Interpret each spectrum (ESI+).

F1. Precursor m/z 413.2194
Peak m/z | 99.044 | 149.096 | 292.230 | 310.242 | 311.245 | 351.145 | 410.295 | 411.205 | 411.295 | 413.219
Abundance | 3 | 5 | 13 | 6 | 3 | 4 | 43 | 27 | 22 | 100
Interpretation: Tentative composition C19H34NaO8+. This ion alone may not settle the call. Much of the strong signal is not assigned to this ion. Retention time: 264 s.

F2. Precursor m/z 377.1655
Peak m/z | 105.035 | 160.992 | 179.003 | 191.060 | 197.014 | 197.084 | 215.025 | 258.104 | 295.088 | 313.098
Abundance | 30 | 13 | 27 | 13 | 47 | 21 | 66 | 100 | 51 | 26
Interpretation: Candidate ion formulas, none certain: C18H25N4O3S+ (91% of fragment height). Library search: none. Retention time: 277 s.

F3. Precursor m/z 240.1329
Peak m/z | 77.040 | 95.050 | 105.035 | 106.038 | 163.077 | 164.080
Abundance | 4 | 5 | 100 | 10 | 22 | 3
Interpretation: Candidate ion formulas, none certain: C11H18N3O3+ (81% of fragment height). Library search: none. Retention time: 273 s.

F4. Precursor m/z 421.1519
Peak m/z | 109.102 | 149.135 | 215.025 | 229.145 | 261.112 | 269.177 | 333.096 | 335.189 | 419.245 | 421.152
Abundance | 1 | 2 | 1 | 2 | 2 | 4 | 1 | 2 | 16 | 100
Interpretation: Small ions: 109.102 C8H13+. No formula scored well. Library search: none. Retention time: 267 s.

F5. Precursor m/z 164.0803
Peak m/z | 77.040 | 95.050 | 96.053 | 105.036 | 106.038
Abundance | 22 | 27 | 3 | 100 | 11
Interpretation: Tentative composition C10H11O2+. What was isolated is the M+1 isotope of that ion. Retention time: 266 s.

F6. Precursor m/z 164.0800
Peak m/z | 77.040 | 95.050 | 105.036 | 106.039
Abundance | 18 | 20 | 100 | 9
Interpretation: Tentative composition C10H11O2+. What was isolated is the M+1 isotope of that ion. Retention time: 269 s.

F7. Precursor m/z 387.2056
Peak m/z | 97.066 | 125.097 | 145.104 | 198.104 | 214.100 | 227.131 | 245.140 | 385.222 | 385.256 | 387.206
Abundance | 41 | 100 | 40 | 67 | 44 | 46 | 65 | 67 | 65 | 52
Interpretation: No formula scored well. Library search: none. Retention time: 263 s.

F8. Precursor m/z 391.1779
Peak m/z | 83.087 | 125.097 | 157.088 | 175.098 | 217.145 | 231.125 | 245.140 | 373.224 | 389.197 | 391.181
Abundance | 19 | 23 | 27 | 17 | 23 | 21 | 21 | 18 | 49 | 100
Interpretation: Small ions: 83.087 C6H11+. No formula scored well. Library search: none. Retention time: 263 s.

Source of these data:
Sample origin: Homo sapiens
MS platform: impact
Preparation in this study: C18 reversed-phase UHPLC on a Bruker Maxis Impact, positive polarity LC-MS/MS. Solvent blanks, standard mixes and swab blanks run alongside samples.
Sample: material: Stool; method: C18 RP-UHPLC, positive mode, Bruker Maxis Impact
Dataset: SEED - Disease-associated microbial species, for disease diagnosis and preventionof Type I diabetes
